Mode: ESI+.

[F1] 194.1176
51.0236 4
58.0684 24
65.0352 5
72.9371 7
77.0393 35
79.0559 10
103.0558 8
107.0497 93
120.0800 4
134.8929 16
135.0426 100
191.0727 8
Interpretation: Ion formula probably C11H16NO2+. This spectrum alone may not be enough to confirm it. Retention 13.7 min.

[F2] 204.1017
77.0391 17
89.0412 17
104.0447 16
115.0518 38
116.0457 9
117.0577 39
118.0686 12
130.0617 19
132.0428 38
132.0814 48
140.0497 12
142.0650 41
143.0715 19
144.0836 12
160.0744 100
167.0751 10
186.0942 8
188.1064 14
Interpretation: C12H14NO2+; most likely C12H13NO2 as [M+H]+. No structure assigned. Retention 13.6 min.

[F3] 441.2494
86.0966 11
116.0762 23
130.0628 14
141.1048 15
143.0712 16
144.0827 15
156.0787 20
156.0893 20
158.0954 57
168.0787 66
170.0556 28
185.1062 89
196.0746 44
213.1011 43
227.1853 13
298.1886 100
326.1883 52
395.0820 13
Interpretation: By mass alone: 170.0556 C6H8N3O3+, 143.0712 C7H11O3+, 86.0966 C5H12N+. Retention 13.4 min.

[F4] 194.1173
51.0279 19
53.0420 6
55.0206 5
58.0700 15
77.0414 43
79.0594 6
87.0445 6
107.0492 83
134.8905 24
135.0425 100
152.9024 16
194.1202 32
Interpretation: Ion formula probably C11H16NO2+. This spectrum alone may not be enough to confirm it. Some main peaks are unassigned, so the spectrum may be mixed. Retention 13.9 min.

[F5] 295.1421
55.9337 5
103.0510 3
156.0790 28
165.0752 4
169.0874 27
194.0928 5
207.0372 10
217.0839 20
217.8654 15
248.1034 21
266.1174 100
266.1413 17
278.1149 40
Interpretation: Ion formula probably C18H19N2O2+. A better scan would help confirm this. Retention 13.4 min.

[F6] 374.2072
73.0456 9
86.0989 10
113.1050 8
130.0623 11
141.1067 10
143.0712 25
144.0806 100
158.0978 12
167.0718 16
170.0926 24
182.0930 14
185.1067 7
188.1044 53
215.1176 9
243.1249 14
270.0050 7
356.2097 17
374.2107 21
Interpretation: By mass alone: 158.0978 C11H12N+, 144.0806 C10H10N+, 143.0712 C7H11O3+. Tentative formulas, best first: C20H28N3O4+ 0.34. Retention 13.8 min.

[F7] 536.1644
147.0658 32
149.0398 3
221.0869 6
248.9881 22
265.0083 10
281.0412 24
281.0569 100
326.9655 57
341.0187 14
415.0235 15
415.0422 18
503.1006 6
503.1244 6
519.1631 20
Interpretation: Likely siloxane background ion. Retention 13.6 min.

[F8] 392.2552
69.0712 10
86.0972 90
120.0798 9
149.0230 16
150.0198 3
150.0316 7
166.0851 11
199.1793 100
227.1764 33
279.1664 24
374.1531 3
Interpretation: Ion formula C21H34N3O4+; adduct and structure open. Retention 13.7 min.

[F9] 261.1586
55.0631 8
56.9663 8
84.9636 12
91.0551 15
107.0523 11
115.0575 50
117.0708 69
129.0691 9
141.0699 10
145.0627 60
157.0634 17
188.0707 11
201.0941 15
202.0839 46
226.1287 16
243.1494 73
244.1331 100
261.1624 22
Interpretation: C15H21N2O2+; most likely C15H20N2O2 as [M+H]+. No structure assigned. Retention 13.4 min.
Peak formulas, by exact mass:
  261.1624: precursor
  244.1331: C15H18NO2+
  243.1494: C15H19N2O+
  188.0707: C11H10NO2+
  141.0699: C11H9+
  129.0691: C10H9+
  117.0708: C9H9+
  91.0551: C7H7+

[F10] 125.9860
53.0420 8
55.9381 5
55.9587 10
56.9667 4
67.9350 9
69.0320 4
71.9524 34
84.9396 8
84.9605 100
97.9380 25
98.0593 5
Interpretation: Likely inorganic or metal-containing ion. Retention 13.5 min.

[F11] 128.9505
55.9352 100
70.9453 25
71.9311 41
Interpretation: Likely inorganic or metal-containing ion. Retention 13.7 min.

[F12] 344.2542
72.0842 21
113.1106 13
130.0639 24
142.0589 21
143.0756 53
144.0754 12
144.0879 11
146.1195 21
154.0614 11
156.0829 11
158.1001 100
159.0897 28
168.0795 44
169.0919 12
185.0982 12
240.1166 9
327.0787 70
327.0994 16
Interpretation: Ion formula probably C17H34N3O4+. This spectrum alone may not be enough to confirm it. Some main peaks are unassigned, so the spectrum may be mixed. Retention 13.9 min.

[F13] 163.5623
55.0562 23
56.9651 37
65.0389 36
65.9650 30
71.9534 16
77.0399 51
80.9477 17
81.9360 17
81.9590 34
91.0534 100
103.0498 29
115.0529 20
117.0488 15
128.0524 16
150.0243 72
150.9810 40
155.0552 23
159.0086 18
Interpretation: No confident match or formula. Retention 13.4 min.

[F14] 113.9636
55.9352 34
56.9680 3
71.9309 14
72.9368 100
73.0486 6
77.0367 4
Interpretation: Likely inorganic or metal-containing ion. Retention 13.4 min.

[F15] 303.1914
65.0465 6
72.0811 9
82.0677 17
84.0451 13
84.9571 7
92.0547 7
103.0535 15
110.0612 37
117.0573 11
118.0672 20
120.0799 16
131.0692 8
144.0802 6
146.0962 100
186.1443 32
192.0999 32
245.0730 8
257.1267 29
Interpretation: By mass alone: 110.0612 C6H8NO+, 84.0451 C4H6NO+, 72.0811 C4H10N+. Tentative formulas, best first: C14H27N2O5+ 0.30. Retention 13.8 min.

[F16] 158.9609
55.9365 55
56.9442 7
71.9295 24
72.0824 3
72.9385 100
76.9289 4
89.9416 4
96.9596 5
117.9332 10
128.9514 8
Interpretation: Likely inorganic or metal-containing ion. Retention 13.5 min.

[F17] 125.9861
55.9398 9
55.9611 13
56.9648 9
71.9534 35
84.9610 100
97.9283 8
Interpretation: Likely inorganic or metal-containing ion. Retention 13.6 min.

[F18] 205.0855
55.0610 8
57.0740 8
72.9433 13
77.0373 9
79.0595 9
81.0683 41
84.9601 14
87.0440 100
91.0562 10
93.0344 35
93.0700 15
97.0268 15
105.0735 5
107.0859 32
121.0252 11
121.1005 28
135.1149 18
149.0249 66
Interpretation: Ion formula probably C12H13O3+. A better scan would help confirm this. Retention 13.5 min.
Peak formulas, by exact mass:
  121.1005: C9H13+
  107.0859: C8H11+
  93.0700: C7H9+
  93.0344: C6H5O+
  87.0440: C4H7O2+
Ranked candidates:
  Monobutyl phthalate, CCCCOC(=O)c1ccccc1C(=O)O as [M+H-H2O]+ 0.10
  CC1(C)CC(=O)c2cc(C=O)ccc2O1 as [M+H]+ 0.03
  none of these 0.87

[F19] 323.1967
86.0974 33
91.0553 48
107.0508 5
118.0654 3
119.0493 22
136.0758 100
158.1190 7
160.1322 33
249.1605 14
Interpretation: Tentatively CCOC(=O)C(CC(C)C)NC(=O)C(N)Cc1ccc(O)cc1 or a related isomer (C17H26N2O4, [M+H]+). Retention 13.5 min.
Peak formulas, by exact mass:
  249.1605: C14H21N2O2+
  136.0758: C8H10NO+
  119.0493: C8H7O+
  91.0553: C7H7+
  86.0974: C5H12N+
Ranked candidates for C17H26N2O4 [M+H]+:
  CCOC(=O)C(CC(C)C)NC(=O)C(N)Cc1ccc(O)cc1 0.17
  none of these 0.83

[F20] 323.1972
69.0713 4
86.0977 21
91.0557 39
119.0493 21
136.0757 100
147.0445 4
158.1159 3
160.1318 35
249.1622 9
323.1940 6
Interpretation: Tentatively CCOC(=O)C(CC(C)C)NC(=O)C(N)Cc1ccc(O)cc1 or a related isomer (C17H26N2O4, [M+H]+). Retention 13.5 min.
Peak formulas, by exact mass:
  323.1940: precursor
  136.0757: C8H10NO+
  119.0493: C8H7O+
  86.0977: C5H12N+
Ranked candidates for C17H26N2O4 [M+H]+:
  CCOC(=O)C(CC(C)C)NC(=O)C(N)Cc1ccc(O)cc1 0.17
  none of these 0.83

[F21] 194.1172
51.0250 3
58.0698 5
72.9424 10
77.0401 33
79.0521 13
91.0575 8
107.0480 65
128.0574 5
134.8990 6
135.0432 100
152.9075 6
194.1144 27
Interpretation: Ion formula probably C11H16NO2+. This spectrum alone may not be enough to confirm it. Retention 13.6 min.

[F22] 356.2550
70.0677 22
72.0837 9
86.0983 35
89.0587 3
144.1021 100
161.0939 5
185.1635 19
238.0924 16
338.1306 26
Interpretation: Ion formula probably C18H34N3O4+. A better scan would help confirm this. Retention 13.5 min.

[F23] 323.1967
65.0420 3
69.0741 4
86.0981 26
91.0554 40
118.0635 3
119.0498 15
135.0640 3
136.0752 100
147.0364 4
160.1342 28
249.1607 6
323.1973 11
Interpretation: Tentatively CCOC(=O)C(CC(C)C)NC(=O)C(N)Cc1ccc(O)cc1 or a related isomer (C17H26N2O4, [M+H]+). Retention 13.6 min.
Peak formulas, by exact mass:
  323.1973: precursor
  249.1607: C14H21N2O2+
  160.1342: C8H18NO2+
  136.0752: C8H10NO+
  119.0498: C8H7O+
  91.0554: C7H7+
Ranked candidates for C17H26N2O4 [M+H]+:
  CCOC(=O)C(CC(C)C)NC(=O)C(N)Cc1ccc(O)cc1 0.17
  none of these 0.83

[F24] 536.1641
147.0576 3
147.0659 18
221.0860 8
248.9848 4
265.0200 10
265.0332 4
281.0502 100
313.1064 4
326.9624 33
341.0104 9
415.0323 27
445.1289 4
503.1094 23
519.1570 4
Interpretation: Likely siloxane background ion. Retention 13.5 min.

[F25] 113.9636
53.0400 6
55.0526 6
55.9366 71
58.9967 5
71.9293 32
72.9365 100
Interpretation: Likely inorganic or metal-containing ion. Retention 13.6 min.

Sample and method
Source given for the study: vinegar
MS platform: Agilent 5977B,  TripleTOF5600
Sample metadata: material: commercial vinegar
Dataset: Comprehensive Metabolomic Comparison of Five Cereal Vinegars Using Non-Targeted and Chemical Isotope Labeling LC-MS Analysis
Keywords: GC-MS, LC-MS
